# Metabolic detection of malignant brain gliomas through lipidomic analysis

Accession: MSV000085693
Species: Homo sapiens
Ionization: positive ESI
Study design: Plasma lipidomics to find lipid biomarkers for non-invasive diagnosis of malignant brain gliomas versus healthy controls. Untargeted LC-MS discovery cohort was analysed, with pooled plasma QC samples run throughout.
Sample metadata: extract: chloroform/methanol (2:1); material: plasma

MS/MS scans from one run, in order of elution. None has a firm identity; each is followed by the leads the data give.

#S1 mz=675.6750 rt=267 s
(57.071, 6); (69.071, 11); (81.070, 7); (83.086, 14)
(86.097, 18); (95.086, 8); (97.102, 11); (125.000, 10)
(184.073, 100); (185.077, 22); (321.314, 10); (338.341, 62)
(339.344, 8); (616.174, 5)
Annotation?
Possibly a dimer of the ion at 338.341. Small ions: 97.102 C7H13+, 95.086 C7H11+, 86.097 C5H12N+, 83.086 C6H11+, 81.070 C6H9+, 69.071 C5H9+, 57.071 C4H9+.

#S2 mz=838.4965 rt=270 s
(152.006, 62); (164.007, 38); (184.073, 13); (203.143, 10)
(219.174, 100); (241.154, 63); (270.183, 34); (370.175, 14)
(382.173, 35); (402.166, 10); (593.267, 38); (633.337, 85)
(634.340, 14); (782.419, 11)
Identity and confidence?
Likely formula C48H69N3O8 ([M+Na]+, ion C48H69N3NaO8+). This ion alone may not settle the call. Estimated probability 0.75.
Peaks: 152.006: C3H3N3NaO3+; 164.007: C4H3N3NaO3+; 203.143: C14H19O+; 382.173: C19H25N3NaO4+; 593.267: C34H38N2NaO6+; 633.337: C34H48N3NaO7+•

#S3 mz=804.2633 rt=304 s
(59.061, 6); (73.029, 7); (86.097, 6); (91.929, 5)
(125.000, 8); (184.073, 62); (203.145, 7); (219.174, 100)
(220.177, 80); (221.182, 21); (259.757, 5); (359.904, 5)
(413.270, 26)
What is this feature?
Small ions: 86.097 C5H12N+, 73.029 C3H5O2+, 59.061 C2H7N2+.

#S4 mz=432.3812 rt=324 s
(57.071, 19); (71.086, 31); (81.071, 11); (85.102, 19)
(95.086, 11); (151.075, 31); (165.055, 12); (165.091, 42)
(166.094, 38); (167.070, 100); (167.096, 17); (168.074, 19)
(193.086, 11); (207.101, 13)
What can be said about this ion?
Small ions: 95.086 C7H11+, 85.102 C6H13+, 81.071 C6H9+, 71.086 C5H11+, 57.071 C4H9+.

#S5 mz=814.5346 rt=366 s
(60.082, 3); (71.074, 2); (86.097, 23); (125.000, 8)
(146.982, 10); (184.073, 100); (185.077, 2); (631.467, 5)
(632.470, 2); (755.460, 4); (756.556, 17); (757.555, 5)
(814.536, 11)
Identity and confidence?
Ion formula probably C45H78NNaO8P+. Likely class: Glycerophospholipids. Estimated probability 0.67.
Peaks: 86.097: C5H12N+; 146.982: C2H5NaO4P+; 755.460: C42H69NaO8P+ (loss of C3H9N); 814.536: precursor

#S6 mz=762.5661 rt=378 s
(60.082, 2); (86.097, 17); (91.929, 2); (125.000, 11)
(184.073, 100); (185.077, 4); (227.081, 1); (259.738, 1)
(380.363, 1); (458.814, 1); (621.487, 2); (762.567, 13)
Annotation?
A weak lead: PC 33:1;O, C41H81NO9P, [M]+. Estimated probability 0.87.
Peaks: 86.097: C5H12N+; 125.000: C2H6O4P+; 184.073: C5H15NO4P+; 762.567: precursor

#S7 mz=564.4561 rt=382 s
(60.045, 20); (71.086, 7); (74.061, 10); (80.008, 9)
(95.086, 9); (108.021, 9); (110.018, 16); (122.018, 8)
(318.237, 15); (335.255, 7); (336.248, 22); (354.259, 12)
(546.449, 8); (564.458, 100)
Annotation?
Precursor loses H2O to 546.449. Small ions: 95.086 C7H11+, 74.061 C3H8NO+, 71.086 C5H11+, 60.045 C2H6NO+.

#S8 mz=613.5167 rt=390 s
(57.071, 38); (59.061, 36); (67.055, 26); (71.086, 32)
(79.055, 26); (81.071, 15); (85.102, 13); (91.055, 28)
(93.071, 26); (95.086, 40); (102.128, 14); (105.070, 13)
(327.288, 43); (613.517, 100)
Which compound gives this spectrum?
Ion formula probably C40H69O4+.
Peaks: 57.071: C4H9+; 67.055: C5H7+; 71.086: C5H11+; 79.055: C6H7+; 81.071: C6H9+; 85.102: C6H13+; 91.055: C7H7+; 93.071: C7H9+; 95.086: C7H11+; 105.070: C8H9+; 327.288: C20H39O3+; 613.517: precursor

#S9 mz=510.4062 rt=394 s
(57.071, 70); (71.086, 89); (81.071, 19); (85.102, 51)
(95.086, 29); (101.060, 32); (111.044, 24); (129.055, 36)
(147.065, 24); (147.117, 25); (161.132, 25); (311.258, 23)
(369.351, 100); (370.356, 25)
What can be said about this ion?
Small ions: 161.132 C12H17+, 147.117 C11H15+, 95.086 C7H11+, 85.102 C6H13+, 81.071 C6H9+, 71.086 C5H11+, 57.071 C4H9+. Ranked ion formulas (unconfirmed): C30H57NO3P+ (88% of fragment height).

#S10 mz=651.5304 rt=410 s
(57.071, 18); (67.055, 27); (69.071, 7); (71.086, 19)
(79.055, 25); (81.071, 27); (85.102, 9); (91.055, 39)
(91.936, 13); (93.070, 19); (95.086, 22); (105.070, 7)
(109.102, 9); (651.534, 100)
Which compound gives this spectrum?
Ion formula probably C43H71O4+.
Peaks: 57.071: C4H9+; 67.055: C5H7+; 69.071: C5H9+; 71.086: C5H11+; 79.055: C6H7+; 81.071: C6H9+; 85.102: C6H13+; 91.055: C7H7+; 93.070: C7H9+; 95.086: C7H11+; 105.070: C8H9+; 109.102: C8H13+; 651.534: precursor

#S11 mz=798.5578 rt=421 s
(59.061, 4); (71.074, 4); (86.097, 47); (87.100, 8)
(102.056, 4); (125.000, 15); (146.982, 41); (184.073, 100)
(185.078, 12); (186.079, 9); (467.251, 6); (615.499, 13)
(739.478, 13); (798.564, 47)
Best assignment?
Ion formula probably C44H81NO9P+. This scan alone may not settle the call. Estimated probability 0.80.
Peaks: 86.097: C5H12N+; 102.056: C4H8NO2+; 125.000: C2H6O4P+; 184.073: C5H15NO4P+; 615.499: C39H67O5+ (loss of C5H14NO4P); 798.564: precursor

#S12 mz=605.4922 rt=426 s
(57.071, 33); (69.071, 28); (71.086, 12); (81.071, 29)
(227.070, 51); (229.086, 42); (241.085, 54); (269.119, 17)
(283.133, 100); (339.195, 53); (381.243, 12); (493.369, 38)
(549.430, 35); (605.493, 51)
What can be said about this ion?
Precursor loses C4H8 to 549.430. Ranked ion formulas (unconfirmed): C41H65O3+ (97% of fragment height); C34H70O6P+ (100% of fragment height). Top candidate: [M+H]+ of C41H64O3. Assuming C41H65O3+: fragment formulas: 549.430 C37H57O3+, 493.369 C33H49O3+, 381.243 C25H33O3+, 339.195 C22H27O3+, 283.133 C18H19O3+, 269.119 C17H17O3+, 241.085 C15H13O3+, 229.086 C14H13O3+, 227.070 C14H11O3+, 81.071 C6H9+, 71.086 C5H11+, 69.071 C5H9+, 57.071 C4H9+.

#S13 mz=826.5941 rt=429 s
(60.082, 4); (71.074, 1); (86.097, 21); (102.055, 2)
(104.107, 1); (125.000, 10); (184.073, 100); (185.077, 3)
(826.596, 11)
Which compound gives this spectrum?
Likely formula C46H84NO9P ([M+H]+, ion C46H85NO9P+). Likely class: Glycerophospholipids. Estimated probability 0.87.
Peaks: 86.097: C5H12N+; 125.000: C2H6O4P+; 184.073: C5H15NO4P+; 826.596: precursor

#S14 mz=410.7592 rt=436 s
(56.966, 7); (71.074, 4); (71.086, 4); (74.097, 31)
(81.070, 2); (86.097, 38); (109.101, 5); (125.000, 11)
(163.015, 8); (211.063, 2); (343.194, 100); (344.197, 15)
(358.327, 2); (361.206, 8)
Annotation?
Small ions: 86.097 C5H12N+, 74.097 C4H12N+. Commonly read as 86.097 (leucine or isoleucine immonium), though other structures fit.

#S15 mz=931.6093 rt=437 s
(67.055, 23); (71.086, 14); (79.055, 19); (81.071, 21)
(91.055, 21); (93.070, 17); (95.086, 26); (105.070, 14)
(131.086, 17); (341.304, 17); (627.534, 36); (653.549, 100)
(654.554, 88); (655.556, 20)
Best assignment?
Small ions: 131.086 C10H11+, 105.070 C8H9+, 95.086 C7H11+, 93.070 C7H9+, 91.055 C7H7+, 81.071 C6H9+, 79.055 C6H7+, 71.086 C5H11+, 67.055 C5H7+. Commonly read as 91.055 (benzyl or tropylium), though other structures fit.

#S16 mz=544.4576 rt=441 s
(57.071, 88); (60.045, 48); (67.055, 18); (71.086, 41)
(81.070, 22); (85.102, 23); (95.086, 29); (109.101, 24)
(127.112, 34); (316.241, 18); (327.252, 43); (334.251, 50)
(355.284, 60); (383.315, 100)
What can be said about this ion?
Ranked ion formulas (unconfirmed): C31H62NO6+ (80% of fragment height). Assuming C31H62NO6+: fragment formulas: 383.315 C23H43O4+, 355.284 C21H39O4+, 327.252 C19H35O4+, 127.112 C8H15O+, 109.101 C8H13+, 95.086 C7H11+, 85.102 C6H13+, 81.070 C6H9+, 71.086 C5H11+, 67.055 C5H7+, 57.071 C4H9+.

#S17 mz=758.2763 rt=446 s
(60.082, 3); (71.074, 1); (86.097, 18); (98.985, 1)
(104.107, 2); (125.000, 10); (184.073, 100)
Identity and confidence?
Small ions: 86.097 C5H12N+. Ranked ion formulas (unconfirmed): C39H45NNaO13+ (100% of fragment height).

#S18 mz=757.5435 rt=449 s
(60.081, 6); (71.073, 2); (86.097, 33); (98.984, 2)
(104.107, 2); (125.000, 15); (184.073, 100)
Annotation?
Small ions: 86.097 C5H12N+, 60.081 C3H10N+.

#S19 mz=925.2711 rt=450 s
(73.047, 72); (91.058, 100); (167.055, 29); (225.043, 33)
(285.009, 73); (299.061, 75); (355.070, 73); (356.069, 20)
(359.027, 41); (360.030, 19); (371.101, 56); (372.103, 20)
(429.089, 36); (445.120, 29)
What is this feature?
Reads as siloxane background ion. Estimated probability 0.95.

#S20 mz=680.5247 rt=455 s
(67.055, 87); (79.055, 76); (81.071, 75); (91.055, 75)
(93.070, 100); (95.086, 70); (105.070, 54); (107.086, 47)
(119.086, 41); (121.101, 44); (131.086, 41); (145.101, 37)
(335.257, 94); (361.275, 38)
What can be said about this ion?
Ion formula probably C43H70NO5+.
Peaks: 67.055: C5H7+; 79.055: C6H7+; 81.071: C6H9+; 91.055: C7H7+; 93.070: C7H9+; 95.086: C7H11+; 105.070: C8H9+; 107.086: C8H11+; 119.086: C9H11+; 121.101: C9H13+; 131.086: C10H11+; 145.101: C11H13+; 335.257: C21H35O3+; 361.275: C23H37O3+

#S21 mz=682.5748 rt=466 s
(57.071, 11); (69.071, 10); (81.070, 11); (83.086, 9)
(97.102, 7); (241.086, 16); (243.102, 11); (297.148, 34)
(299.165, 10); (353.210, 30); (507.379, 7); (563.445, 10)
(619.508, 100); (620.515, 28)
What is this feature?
Ranked ion formulas (unconfirmed): C44H76NO4+ (86% of fragment height). Assuming C44H76NO4+: fragments: 619.508 C42H67O3+, 353.210 C23H29O3+, 299.165 C19H23O3+, 297.148 C19H21O3+, 243.102 C15H15O3+, 241.086 C15H13O3+, 97.102 C7H13+, 83.086 C6H11+, 81.070 C6H9+, 69.071 C5H9+, 57.071 C4H9+.

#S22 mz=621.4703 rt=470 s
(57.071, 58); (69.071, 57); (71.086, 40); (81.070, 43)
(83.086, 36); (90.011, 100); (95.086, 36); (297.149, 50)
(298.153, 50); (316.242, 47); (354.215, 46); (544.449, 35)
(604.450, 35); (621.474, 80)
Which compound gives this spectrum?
Small ions: 95.086 C7H11+, 83.086 C6H11+, 81.070 C6H9+, 71.086 C5H11+, 69.071 C5H9+, 57.071 C4H9+.

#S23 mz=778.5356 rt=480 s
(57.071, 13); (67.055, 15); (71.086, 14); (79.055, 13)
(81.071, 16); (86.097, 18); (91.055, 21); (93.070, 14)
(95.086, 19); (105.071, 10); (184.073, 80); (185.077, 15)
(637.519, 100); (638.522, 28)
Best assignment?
Composition C44H77NO8P+; not identified further. Likely class: Glycerophospholipids. Estimated probability 0.99.
Peaks: 57.071: C4H9+; 67.055: C5H7+; 71.086: C5H11+; 79.055: C6H7+; 81.071: C6H9+; 86.097: C5H12N+; 91.055: C7H7+; 93.070: C7H9+; 95.086: C7H11+; 105.071: C8H9+; 184.073: C5H15NO4P+

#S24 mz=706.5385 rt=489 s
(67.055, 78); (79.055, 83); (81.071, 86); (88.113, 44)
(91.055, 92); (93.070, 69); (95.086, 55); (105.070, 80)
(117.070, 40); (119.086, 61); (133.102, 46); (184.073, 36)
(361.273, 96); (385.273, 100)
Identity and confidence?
Ranked ion formulas (unconfirmed): C38H77NO8P+ (100% of fragment height); C45H72NO5+ (100% of fragment height). Top candidate: [M+H]+ of C38H76NO8P. Assuming C38H77NO8P+: fragments: 361.273 C23H37O3+, 184.073 C5H15NO4P+, 133.102 C10H13+, 119.086 C9H11+, 117.070 C9H9+, 105.070 C8H9+, 95.086 C7H11+, 93.070 C7H9+, 91.055 C7H7+, 88.113 C5H14N+, 81.071 C6H9+, 79.055 C6H7+, 67.055 C5H7+.

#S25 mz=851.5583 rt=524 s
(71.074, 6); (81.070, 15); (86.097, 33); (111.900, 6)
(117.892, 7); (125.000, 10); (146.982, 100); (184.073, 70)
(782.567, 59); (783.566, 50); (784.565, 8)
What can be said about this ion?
Small ions: 86.097 C5H12N+, 81.070 C6H9+.

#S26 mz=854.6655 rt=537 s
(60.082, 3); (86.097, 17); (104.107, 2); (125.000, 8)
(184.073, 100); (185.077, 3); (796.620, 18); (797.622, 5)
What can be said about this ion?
Ion formula probably C49H93NO8P+. Estimated probability 0.85.
Peaks: 86.097: C5H12N+; 125.000: C2H6O4P+; 184.073: C5H15NO4P+; 796.620: C46H87NO7P+ (loss of C3H6O)

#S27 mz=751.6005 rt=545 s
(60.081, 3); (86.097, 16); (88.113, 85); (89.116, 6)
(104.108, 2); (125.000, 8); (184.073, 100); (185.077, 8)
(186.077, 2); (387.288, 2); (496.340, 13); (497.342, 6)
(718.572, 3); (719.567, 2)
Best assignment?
Small ions: 88.113 C5H14N+, 86.097 C5H12N+.

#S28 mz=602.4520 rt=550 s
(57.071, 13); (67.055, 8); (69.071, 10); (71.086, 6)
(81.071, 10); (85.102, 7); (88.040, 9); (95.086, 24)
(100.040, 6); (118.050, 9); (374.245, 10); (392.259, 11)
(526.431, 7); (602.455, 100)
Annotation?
Small ions: 118.050 C4H8NO3+, 100.040 C4H6NO2+, 95.086 C7H11+, 88.040 C3H6NO2+, 85.102 C6H13+, 81.071 C6H9+, 71.086 C5H11+, 69.071 C5H9+, 67.055 C5H7+, 57.071 C4H9+. Ranked ion formulas (unconfirmed): C35H60N3O5+ (76% of fragment height).

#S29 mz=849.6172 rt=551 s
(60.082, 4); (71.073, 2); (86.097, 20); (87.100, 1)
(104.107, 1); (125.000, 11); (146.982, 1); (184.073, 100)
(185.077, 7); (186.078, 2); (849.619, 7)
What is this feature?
Ion formula probably C49H87NO8P+.
